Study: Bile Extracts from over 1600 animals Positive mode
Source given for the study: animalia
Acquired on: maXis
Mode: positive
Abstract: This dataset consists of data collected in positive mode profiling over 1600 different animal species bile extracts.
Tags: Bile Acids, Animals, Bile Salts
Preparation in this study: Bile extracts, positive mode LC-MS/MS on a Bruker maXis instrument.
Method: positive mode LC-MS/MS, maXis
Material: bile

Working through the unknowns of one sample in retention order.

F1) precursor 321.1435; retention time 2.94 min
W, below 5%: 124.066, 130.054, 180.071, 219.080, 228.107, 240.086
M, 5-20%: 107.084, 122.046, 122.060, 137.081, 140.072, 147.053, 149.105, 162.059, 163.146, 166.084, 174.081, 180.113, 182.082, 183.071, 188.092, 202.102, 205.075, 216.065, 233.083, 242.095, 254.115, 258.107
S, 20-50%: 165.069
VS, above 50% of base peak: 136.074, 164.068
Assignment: Ion formula C16H21N2O5+; adduct and structure open. This scan alone may not settle the call. Confidence 0.93.
Peak formulas, by exact mass: 240.086 C11H14NO5+ loss of C5H7N | 216.065 C12H10NO3+ | 205.075 C14H9N2+ | 188.092 C8H14NO4+ | 182.082 C9H12NO3+ | 163.146 C12H19+ | 147.053 C8H7N2O+ | 137.081 C5H13O4+ | 136.074 C8H10NO+ | 122.060 C7H8NO+ | 122.046 C3H8NO4+ | 107.084 C8H11+

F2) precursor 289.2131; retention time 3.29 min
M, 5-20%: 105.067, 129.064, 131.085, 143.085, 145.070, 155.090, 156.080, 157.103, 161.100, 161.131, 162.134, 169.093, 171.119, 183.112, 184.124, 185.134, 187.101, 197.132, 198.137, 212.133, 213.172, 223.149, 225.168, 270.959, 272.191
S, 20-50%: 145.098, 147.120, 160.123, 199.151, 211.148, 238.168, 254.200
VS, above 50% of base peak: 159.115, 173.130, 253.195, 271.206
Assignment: Best ion formula, uncertain: C19H29O2+. Confidence 0.80.
Peak formulas, by exact mass: 271.206 C19H27O+ loss of H2O | 253.195 C19H25+ loss of 2 H2O | 223.149 C17H19+ loss of C2H10O2 | 211.148 C16H19+ loss of C3H10O2 | 185.134 C14H17+ | 173.130 C13H17+ | 161.131 C12H17+ | 159.115 C12H15+ | 143.085 C11H11+ | 131.085 C10H11+

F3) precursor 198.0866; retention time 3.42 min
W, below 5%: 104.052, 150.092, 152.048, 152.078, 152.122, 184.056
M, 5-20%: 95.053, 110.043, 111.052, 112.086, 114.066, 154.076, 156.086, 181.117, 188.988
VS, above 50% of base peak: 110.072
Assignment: [M+H]+ of C8H11N3O3; a weak lead is N-Acetylhistidine, CC(=O)NC(Cc1cnc[nH]1)C(=O)O or something close to it. Likely class: Carboxylic acids and derivatives. Confidence 0.58.
Chance of each structure for C8H11N3O3 [M+H]+: 34% N-Acetylhistidine, CC(=O)NC(Cc1cnc[nH]1)C(=O)O | 66% something else
Peak formulas, by exact mass: 114.066 C4H8N3O+ loss of C4H4O2 | 112.086 C5H10N3+ loss of C3H2O3 | 110.072 C5H8N3+ loss of C3H4O3

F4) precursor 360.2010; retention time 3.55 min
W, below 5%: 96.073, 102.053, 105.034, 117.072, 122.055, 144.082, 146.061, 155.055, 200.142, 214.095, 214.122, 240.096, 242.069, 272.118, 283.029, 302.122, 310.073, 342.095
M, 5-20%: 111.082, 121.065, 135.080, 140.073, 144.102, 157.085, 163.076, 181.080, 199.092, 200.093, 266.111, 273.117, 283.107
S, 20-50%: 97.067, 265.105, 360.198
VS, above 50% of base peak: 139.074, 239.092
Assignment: Ion C17H30NO7+, likely [M+H]+ of C17H29NO7; structure open. Likely class: Fatty Acyls. Confidence 0.86.
Peak formulas, by exact mass: 360.198 precursor | 265.105 C14H17O5+ loss of C3H13NO2 | 200.093 C9H14NO4+ | 163.076 C10H11O2+ | 157.085 C8H13O3+ | 155.055 C4H11O6+ | 144.102 C7H14NO2+ | 139.074 C8H11O2+ | 135.080 C9H11O+ | 121.065 C8H9O+

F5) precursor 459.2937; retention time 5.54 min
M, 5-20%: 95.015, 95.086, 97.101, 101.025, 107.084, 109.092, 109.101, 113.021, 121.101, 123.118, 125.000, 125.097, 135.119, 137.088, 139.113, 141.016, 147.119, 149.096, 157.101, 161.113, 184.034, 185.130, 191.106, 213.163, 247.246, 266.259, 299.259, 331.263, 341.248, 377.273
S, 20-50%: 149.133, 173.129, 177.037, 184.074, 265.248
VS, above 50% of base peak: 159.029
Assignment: Small ions: 149.133 C11H17+, 139.113 C9H15O+, 125.097 C8H13O+, 123.118 C9H15+, 109.101 C8H13+, 97.101 C7H13+.

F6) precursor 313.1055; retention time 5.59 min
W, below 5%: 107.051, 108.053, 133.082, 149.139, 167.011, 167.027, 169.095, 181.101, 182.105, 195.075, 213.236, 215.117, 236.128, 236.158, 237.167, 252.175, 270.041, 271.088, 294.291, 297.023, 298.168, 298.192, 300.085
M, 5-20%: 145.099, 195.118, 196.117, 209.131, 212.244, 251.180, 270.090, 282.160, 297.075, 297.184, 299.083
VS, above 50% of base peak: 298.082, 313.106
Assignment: Ion C18H17O5+, likely [M+H]+ of C18H16O5; structure open. Confidence 0.85.
Peak formulas, by exact mass: 313.106 precursor | 297.075 C17H13O5+ loss of CH4 | 195.118 C15H15+ | 181.101 C14H13+ | 145.099 C11H13+

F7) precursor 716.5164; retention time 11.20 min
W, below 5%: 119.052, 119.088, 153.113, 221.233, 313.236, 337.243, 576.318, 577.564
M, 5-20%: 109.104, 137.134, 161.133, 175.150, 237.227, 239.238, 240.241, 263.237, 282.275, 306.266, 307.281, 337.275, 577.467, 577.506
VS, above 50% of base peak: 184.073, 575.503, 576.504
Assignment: Best ion formula, uncertain: C39H75NO8P+. This scan alone may not settle the call. Confidence 0.61.
Peak formulas, by exact mass: 575.503 C37H67O4+ | 337.275 C21H37O3+ | 313.236 C18H33O4+ | 306.266 C16H36NO4+ | 263.237 C18H31O+ | 239.238 C16H31O+ | 161.133 C12H17+ | 137.134 C10H17+

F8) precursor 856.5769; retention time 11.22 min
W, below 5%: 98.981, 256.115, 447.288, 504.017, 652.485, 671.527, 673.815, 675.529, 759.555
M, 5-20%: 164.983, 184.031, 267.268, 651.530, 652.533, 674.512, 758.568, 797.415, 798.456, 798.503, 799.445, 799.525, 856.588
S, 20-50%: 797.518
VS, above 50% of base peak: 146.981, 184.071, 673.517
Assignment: Best ion formula, uncertain: C48H84NNaO8P+. Likely class: Glycerophospholipids. Confidence 0.86.
Peak formulas, by exact mass: 856.588 precursor | 799.525 C45H77NaO8P+ loss of C3H7N | 798.503 C44H74NNaO8P+ loss of C4H10 | 267.268 C18H35O+ | 146.981 C2H5NaO4P+

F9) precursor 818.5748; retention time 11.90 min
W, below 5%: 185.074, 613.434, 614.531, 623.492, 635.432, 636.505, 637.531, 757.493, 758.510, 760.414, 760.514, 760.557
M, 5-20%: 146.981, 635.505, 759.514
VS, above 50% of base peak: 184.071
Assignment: Best ion formula, uncertain: C45H82NNaO8P+. Another ion of the same compound would help confirm this. Confidence 0.82.
Peak formulas, by exact mass: 146.981 C2H5NaO4P+

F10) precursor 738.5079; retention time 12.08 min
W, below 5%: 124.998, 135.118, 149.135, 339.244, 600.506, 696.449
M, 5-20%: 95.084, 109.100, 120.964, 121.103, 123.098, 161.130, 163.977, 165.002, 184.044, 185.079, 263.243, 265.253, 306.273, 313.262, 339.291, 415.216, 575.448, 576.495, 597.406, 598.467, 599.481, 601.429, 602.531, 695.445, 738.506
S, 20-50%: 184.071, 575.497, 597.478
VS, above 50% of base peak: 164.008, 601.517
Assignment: Probably PE 34:2, C39H74NO8P, as [M+Na]+. Another ion of the same compound would help confirm this. Confidence 0.85.
Peak formulas, by exact mass: 738.506 precursor | 601.517 C37H70NaO4+ | 597.406 C37H58O4P+ | 339.291 C21H39O3+ | 306.273 C18H37NNaO+ | 164.008 C2H8NNaO4P+ | 135.118 C10H15+ | 121.103 C9H13+
